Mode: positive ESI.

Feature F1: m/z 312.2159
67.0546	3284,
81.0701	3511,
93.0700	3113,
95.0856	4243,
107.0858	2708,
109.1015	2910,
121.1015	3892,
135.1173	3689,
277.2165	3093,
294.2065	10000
Best ion formula, uncertain: C17H30NO4+. It comes off at 3.5 min.
Peak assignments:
- m/z 67.0546 C5H7+
- m/z 81.0701 C6H9+
- m/z 93.0700 C7H9+
- m/z 95.0856 C7H11+
- m/z 107.0858 C8H11+
- m/z 109.1015 C8H13+
- m/z 121.1015 C9H13+
- m/z 135.1173 C10H15+
- m/z 294.2065 C17H28NO3+

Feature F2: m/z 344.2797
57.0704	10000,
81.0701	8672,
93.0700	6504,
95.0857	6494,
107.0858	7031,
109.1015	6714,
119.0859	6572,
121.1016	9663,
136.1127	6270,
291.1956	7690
Composition C19H38NO4+; not identified further. This scan alone may not settle the call. It comes off at 3.5 min.
Peak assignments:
- m/z 57.0704 C4H9+
- m/z 81.0701 C6H9+
- m/z 93.0700 C7H9+
- m/z 95.0857 C7H11+
- m/z 107.0858 C8H11+
- m/z 109.1015 C8H13+
- m/z 119.0859 C9H11+
- m/z 121.1016 C9H13+

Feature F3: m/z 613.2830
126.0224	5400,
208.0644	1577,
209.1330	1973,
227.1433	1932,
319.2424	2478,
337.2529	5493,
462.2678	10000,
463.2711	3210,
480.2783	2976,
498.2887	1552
Composition C26H49N2O10S2+; not identified further. It comes off at 3.4 min.

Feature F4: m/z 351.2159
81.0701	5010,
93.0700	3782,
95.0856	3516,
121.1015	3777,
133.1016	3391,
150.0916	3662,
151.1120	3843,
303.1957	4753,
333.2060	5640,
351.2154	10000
Neutral losses: H2O to 333.2060. By mass alone: 151.1120 C10H15O+, 150.0916 C9H12NO+, 133.1016 C10H13+, 121.1015 C9H13+, 95.0856 C7H11+, 93.0700 C7H9+, 81.0701 C6H9+. No confident formula. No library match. It comes off at 3.4 min.

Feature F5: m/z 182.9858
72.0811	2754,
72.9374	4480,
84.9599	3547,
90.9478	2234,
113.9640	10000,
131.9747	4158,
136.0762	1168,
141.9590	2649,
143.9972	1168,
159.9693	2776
Likely inorganic or metal-containing ion. It comes off at 3.3 min.

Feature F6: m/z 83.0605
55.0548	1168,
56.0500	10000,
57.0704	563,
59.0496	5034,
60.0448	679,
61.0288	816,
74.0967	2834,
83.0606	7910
Tentatively Fomepizole, Cc1cn[nH]c1 (C4H6N2, [M+H]+). It comes off at 3.3 min.
Peak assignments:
- m/z 56.0500 C3H6N+
- m/z 83.0606 precursor
Chance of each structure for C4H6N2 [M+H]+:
- 63% Fomepizole, Cc1cn[nH]c1
- 6% 4-methylimidazole, Cc1cnc[nH]1
- 31% not listed

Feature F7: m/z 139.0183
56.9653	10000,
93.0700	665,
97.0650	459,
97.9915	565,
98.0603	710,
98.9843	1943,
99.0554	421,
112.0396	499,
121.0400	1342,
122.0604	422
Likely inorganic or metal-containing ion. This scan alone may not settle the call. It comes off at 3.2 min.

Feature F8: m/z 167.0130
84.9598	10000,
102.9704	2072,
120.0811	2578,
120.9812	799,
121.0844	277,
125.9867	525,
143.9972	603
Probably not a sample metabolite as such: calcium adduct ion, CaC5H7N2O2+. It comes off at 3.4 min.

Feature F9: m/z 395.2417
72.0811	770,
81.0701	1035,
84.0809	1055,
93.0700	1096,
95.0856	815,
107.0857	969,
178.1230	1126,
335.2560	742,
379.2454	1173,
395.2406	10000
By mass alone: 107.0857 C8H11+, 95.0856 C7H11+, 93.0700 C7H9+, 84.0809 C5H10N+, 81.0701 C6H9+, 72.0811 C4H10N+. No confident formula. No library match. It comes off at 3.3 min.

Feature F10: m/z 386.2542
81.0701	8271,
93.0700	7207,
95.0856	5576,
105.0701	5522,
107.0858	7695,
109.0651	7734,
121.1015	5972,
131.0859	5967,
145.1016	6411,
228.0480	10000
Composition C20H36NO6+; not identified further. It comes off at 3.3 min.
Peak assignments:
- m/z 81.0701 C6H9+
- m/z 93.0700 C7H9+
- m/z 95.0856 C7H11+
- m/z 105.0701 C8H9+
- m/z 107.0858 C8H11+
- m/z 109.0651 C7H9O+
- m/z 121.1015 C9H13+
- m/z 131.0859 C10H11+
- m/z 145.1016 C11H13+

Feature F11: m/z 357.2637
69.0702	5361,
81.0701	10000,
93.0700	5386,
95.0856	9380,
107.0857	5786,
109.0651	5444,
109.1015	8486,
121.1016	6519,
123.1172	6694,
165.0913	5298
By mass alone: 123.1172 C9H15+, 121.1016 C9H13+, 109.1015 C8H13+, 109.0651 C7H9O+, 107.0857 C8H11+, 95.0856 C7H11+, 93.0700 C7H9+, 81.0701 C6H9+, 69.0702 C5H9+. No confident formula. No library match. It comes off at 3.4 min.

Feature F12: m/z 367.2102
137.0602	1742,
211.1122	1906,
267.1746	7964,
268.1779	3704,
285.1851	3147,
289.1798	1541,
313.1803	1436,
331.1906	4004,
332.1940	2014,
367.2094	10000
Neutral losses: 2 H2O to 331.1906. By mass alone: 137.0602 C8H9O2+. No confident formula. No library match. It comes off at 3.3 min.

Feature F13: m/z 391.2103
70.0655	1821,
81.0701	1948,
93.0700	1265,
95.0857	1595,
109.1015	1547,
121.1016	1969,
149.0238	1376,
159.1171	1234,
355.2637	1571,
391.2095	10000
By mass alone: 159.1171 C12H15+, 121.1016 C9H13+, 109.1015 C8H13+, 95.0857 C7H11+, 93.0700 C7H9+, 81.0701 C6H9+, 70.0655 C4H8N+. No confident formula. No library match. It comes off at 3.5 min.

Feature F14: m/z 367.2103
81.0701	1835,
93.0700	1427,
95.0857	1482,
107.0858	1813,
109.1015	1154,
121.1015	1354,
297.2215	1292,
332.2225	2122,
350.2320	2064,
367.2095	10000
By mass alone: 121.1015 C9H13+, 109.1015 C8H13+, 107.0858 C8H11+, 95.0857 C7H11+, 93.0700 C7H9+, 81.0701 C6H9+. No confident formula. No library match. It comes off at 3.5 min.

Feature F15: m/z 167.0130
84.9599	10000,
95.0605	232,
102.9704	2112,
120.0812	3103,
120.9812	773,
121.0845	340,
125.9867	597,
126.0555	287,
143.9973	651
Probably not a sample metabolite as such: calcium adduct ion, CaC5H7N2O2+. It comes off at 3.2 min.

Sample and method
Sample origin: Mus musculus
Mass spectrometer: Q-Exactive
Preparation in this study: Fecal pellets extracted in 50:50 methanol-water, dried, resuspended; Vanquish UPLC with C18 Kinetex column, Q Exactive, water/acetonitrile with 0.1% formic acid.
Sample metadata: material: feces
Study: assorted dataset
